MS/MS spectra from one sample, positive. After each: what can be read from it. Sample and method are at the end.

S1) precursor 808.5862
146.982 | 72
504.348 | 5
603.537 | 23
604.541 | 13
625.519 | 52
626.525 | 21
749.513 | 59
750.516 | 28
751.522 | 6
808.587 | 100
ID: Ion C44H84NNaO8P+, likely [M+Na]+ of C44H84NO8P; structure open. Class: Glycerophospholipids. Observed at 742 s.
Peaks: 808.587 C44H84NNaO8P+ (precursor); 146.982 C2H5NaO4P+

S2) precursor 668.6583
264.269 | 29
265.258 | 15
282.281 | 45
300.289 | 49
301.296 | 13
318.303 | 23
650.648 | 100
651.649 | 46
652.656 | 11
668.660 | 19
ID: Precursor loses H2O to 650.648. No formula scored well. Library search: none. Observed at 762 s.

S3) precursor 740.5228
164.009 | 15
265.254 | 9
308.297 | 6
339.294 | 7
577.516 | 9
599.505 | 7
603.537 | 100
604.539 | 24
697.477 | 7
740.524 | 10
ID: Ion formula probably C41H75NO8P+. The call may need more than this one scan. Observed at 768 s.
Peaks: 740.524 C41H75NO8P+ (precursor); 697.477 C39H70O8P+; 603.537 C39H71O4+; 599.505 C39H67O4+; 577.516 C37H69O4+

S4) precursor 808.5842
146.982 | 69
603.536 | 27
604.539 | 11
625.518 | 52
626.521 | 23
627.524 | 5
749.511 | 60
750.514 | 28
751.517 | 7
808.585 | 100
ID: Ion C44H84NNaO8P+, likely [M+Na]+ of C44H84NO8P; structure open. Observed at 789 s.
Peaks: 808.585 C44H84NNaO8P+ (precursor); 749.511 C41H75NaO8P+; 603.536 C39H71O4+; 146.982 C2H5NaO4P+

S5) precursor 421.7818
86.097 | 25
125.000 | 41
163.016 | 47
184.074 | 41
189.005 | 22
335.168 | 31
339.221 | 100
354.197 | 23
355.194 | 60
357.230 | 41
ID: Small ions: 86.097 C5H12N+. No formula scored well. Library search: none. Observed at 794 s.

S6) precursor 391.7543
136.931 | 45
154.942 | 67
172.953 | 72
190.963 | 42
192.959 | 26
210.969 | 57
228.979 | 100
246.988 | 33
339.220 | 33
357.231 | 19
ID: Reads as inorganic or metal-containing ion. Observed at 795 s.

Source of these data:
MS platform: maXis
Run details: run type: blank; method: C18 RP-UHPLC positive maXis
Project: GFOP - Food - Plate16 fruit/veg
